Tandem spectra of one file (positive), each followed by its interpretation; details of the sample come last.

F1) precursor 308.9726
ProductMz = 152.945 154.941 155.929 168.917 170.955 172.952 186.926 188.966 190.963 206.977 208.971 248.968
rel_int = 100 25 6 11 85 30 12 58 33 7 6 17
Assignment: Reads as inorganic or metal-containing ion. RT = 25 s

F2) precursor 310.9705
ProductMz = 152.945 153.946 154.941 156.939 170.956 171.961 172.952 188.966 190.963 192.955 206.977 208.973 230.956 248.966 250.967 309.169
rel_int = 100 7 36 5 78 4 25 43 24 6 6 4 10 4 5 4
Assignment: Reads as inorganic or metal-containing ion. RT = 31 s

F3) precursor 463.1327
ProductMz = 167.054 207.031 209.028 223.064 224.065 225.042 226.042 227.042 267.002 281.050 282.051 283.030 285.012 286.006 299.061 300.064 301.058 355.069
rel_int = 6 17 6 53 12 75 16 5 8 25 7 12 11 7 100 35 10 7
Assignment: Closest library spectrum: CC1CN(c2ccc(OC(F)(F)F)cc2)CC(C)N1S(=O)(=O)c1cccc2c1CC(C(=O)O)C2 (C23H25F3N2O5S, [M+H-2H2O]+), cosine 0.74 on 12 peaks; too weak to name it. RT = 241 s

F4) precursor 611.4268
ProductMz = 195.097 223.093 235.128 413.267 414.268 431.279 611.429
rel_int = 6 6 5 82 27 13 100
label = - [C10H16NaO4+] - - - [C26H39O5+] [C36H60NaO6+ precursor]
Assignment: Tentatively C=CCCCCCCCCCC(=O)OC1CCC2(C)C(C1)CC(O)C1C2CC(O)C2(C)C(C(C)CCC(=O)O)CCC12 or a related isomer (C36H60O6, [M+Na]+). RT = 293 s.
Chance of each structure for C36H60O6 [M+Na]+: C=CCCCCCCCCCC(=O)OC1CCC2(C)C(C1)CC(O)C1C2CC(O)C2(C)C(C(C)CCC(=O)O)CCC12: 53% | CCC(C)(C)C(=O)OC1CCC2(C)C(C1)CC(O)C1C2CC(O)C2(C)C(C(C)CCC(=O)OC(C)(C)C3CC3)CCC12: 7% | other: 40%

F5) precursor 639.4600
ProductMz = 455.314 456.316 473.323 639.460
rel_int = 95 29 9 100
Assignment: C38H64NaO6+; most likely C38H64O6 as [M+Na]+. No structure assigned. Another ion of the same compound would help confirm this. RT = 348 s

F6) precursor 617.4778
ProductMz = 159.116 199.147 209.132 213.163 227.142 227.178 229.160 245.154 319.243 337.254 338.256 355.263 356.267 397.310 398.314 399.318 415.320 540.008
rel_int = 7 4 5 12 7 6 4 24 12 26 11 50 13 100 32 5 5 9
label = [C12H15+] [C15H19+] [C16H17+] [C16H21+] [C16H19O+] [C17H23+] - [C16H21O2+] [C24H31+] [C24H33O+] - [C24H35O2+] - [C27H41O2+] - - [C27H43O3+] -
Assignment: C38H65O6+; most likely C38H64O6 as [M+H]+. No structure assigned. Likely class: Steroids and steroid derivatives. RT = 349 s.
Chance of each structure for C38H64O6 [M+H]+: C=CCCCCCCCCC(=O)OC1CCC2(C)C(C1)CC(O)C1C2CC(O)C2(C)C(C(C)CCC(=O)OC(C)C)CCC12 (in silico): 11% | CCCCCCCCC=CCCCC(=O)OC1CCC2(C)C(C1)CC(O)C1C2CC(O)C2(C)C(C(C)CCC(=O)O)CCC12 (in silico): 6% | other: 83%

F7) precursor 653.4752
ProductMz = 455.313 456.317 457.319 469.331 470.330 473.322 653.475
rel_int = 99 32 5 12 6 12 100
label = - - - [C30H45O4+] - [C27H46NaO5+] [C39H66NaO6+ precursor]
Assignment: Likely CCCCC=CCCCCCCCCC(=O)OC1CCC2(C)C(C1)CC(O)C1C2CC(O)C2(C)C(C(C)CCC(=O)O)CCC12 or a close isomer (C39H66O6, [M+Na]+). Another ion of the same compound would help confirm this. RT = 363 s

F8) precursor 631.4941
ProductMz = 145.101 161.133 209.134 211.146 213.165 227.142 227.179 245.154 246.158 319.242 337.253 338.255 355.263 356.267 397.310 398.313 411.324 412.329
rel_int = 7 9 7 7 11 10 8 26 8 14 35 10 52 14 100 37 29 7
label = [C11H13+] [C12H17+] - - - [C16H19O+] [C17H23+] [C16H21O2+] - [C24H31+] [C24H33O+] - [C24H35O2+] - [C27H41O2+] - [C28H43O2+] -
Assignment: Likely CCCCC=CCCCCCCCCC(=O)OC1CCC2(C)C(C1)CC(O)C1C2CC(O)C2(C)C(C(C)CCC(=O)O)CCC12 or a close isomer (C39H66O6, [M+H]+). RT = 363 s

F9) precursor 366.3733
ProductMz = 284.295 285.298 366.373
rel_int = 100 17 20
label = [C18H38NO+ (C6H10 lost)] - [C24H48NO+ precursor]
Assignment: Tentatively N-cyclohexyloctadecanamide, CCCCCCCCCCCCCCCCCC(=O)NC1CCCCC1 or a related isomer (C24H47NO, [M+H]+). RT = 374 s.
Chance of each structure for C24H47NO [M+H]+: N-cyclohexyloctadecanamide, CCCCCCCCCCCCCCCCCC(=O)NC1CCCCC1: 66% | other: 34%

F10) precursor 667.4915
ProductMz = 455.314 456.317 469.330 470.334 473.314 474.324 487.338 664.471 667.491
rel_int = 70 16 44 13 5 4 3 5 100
label = - - [C30H45O4+] - - - [C28H48NaO5+] - [C40H68NaO6+ precursor]
Assignment: Tentative composition C40H68NaO6+. RT = 377 s

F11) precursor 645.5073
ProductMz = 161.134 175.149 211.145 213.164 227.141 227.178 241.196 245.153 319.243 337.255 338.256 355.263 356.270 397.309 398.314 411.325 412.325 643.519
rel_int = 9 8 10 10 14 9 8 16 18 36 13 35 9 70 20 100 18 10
label = - - - [C16H21+] - [C17H23+] - [C16H21O2+] [C24H31+] - - [C24H35O2+] - [C27H41O2+] - [C28H43O2+] - -
Assignment: C40H69O6+; most likely C40H68O6 as [M+H]+. No structure assigned. A better scan would help confirm this. RT = 378 s.
Chance of each structure for C40H68O6 [M+H]+: CCCCC=CCCCCCCCCC(=O)OC1CCC2(C)C(C1)CC(O)C1C2CC(O)C2(C)C(C(C)CCC(=O)OC)CCC12 (in silico): 13% | CCCCCCC=CCCCCCCCC(=O)OC1CCC2(C)C(C1)CC(O)C1C2CC(O)C2(C)C(C(C)CCC(=O)O)CCC12: 4% | other: 83%

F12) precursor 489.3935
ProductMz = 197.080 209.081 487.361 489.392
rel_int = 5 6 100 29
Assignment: Ion formula C31H53O4+; adduct and structure open. A better scan would help confirm this. Some main peaks are unassigned, so the spectrum may be mixed. RT = 388 s

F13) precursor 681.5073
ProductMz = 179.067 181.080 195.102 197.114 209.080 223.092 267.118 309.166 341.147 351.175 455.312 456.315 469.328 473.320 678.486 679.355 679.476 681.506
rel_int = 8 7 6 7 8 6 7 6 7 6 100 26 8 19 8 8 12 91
label = [C8H12NaO3+] - [C11H15O3+] [C9H18NaO3+] [C11H13O4+] - - [C15H26NaO5+] - - [C27H44NaO4+] - [C28H46NaO4+] - - - - [C41H70NaO6+ precursor]
Assignment: Tentatively CCCCCCC=CCCCCCCCCC(=O)OC1CCC2(C)C(C1)CC(O)C1C2CC(O)C2(C)C(C(C)CCC(=O)O)CCC12 or a related isomer (C41H70O6, [M+Na]+). Another ion of the same compound would help confirm this. RT = 393 s

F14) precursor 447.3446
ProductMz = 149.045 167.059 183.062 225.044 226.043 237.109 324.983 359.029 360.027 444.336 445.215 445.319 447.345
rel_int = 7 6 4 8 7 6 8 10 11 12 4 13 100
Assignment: Reads as siloxane background ion. A better scan would help confirm this. RT = 395 s

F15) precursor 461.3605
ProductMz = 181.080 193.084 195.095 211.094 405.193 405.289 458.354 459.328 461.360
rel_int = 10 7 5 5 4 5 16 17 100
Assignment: Tentative composition C27H50NaO4+. Another ion of the same compound would help confirm this. RT = 409 s

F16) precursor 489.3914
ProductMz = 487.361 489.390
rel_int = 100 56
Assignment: Ion formula C29H54NaO4+; adduct and structure open. Another ion of the same compound would help confirm this. Some main peaks are unassigned, so the spectrum may be mixed. RT = 424 s

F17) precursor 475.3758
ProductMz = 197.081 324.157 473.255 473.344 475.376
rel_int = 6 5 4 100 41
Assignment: Ion formula C28H52NaO4+; adduct and structure open. Another ion of the same compound would help confirm this. Some main peaks are unassigned, so the spectrum may be mixed. RT = 425 s

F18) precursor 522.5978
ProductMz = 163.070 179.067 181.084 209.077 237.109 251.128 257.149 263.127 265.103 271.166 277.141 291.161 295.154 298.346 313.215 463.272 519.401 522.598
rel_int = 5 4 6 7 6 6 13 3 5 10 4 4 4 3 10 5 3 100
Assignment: Tentative composition C36H76N+. RT = 429 s

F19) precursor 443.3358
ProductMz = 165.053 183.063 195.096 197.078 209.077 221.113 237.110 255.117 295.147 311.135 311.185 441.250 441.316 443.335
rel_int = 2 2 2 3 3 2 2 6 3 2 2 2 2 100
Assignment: Reads as siloxane background ion. A better scan would help confirm this. RT = 430 s

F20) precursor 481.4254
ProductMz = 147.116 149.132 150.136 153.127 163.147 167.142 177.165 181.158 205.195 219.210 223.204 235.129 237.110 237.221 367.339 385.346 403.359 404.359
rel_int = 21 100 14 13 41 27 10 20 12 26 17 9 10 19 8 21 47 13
label = [C11H15+] [C11H17+] - [C10H17O+] [C12H19+] - - [C12H21O+] [C15H25+] [C16H27+] - - - [C16H29O+] - [C27H45O+ (C3H12O3 lost)] - -
Assignment: C30H57O4+; most likely C30H56O4 as [M+H]+. No structure assigned. RT = 436 s.
Chance of each structure for C30H56O4 [M+H]+: 3-[(Z)-pentadec-10-enoyl]oxypentadecanoic acid, CCCCC=CCCCCCCCCC(=O)OC(CCCCCCCCCCCC)CC(=O)O: 30% | 3-[(Z)-tetradec-9-enoyl]oxyhexadecanoic acid, CCCCC=CCCCCCCCC(=O)OC(CCCCCCCCCCCCC)CC(=O)O: 17% | other: 53%

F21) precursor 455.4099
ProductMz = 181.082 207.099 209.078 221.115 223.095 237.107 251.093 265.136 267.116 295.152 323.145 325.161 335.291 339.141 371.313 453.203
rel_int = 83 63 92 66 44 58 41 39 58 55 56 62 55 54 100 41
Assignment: Tentative composition C28H55O4+. Some main peaks are unassigned, so the spectrum may be mixed. RT = 437 s

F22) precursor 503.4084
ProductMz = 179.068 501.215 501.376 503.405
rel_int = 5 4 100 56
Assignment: Tentative composition C30H56NaO4+. A better scan would help confirm this. RT = 439 s

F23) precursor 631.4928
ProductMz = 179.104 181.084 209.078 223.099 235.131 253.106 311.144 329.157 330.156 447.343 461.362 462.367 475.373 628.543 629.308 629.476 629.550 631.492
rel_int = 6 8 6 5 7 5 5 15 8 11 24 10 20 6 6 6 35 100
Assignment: Tentative composition C37H68NaO6+. Another ion of the same compound would help confirm this. RT = 439 s

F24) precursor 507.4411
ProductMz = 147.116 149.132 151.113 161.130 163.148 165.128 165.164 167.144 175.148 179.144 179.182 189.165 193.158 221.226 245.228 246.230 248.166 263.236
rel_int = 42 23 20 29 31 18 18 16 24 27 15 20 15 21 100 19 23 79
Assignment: Fragments with one fitting formula: 165.164 C12H21+, 163.148 C12H19+, 149.132 C11H17+, 147.116 C11H15+. RT = 442 s

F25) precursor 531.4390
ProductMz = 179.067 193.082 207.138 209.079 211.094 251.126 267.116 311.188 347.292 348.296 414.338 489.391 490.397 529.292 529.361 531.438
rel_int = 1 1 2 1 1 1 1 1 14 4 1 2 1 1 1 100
label = [C8H12NaO3+] - [C13H19O2+] - [C9H16NaO4+] [C12H20NaO4+] - - - - - [C29H54NaO4+ (C3H6 lost)] - - - [C32H60NaO4+ precursor]
Assignment: Tentative composition C32H60NaO4+. A better scan would help confirm this. RT = 462 s.
Chance of each structure for C32H60O4 [M+Na]+: 10-undecanoyloxyhenicos-11-enoic acid, CCCCCCCCCC=CC(CCCCCCCCC(=O)O)OC(=O)CCCCCCCCCC: 29% | other: 71%

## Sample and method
Instrument: maXis
Preparation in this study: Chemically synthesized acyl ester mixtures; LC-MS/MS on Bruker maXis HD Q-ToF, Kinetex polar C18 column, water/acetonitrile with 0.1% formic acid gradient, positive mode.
Run details: material: synthetic acyl ester mixture with fatty acid C24:0; run type: standard; method: LC-MS/MS, maXis Q-ToF, positive mode
Project: Synthetic mixtures of acyl esters
Tags: acyl esters, lipid
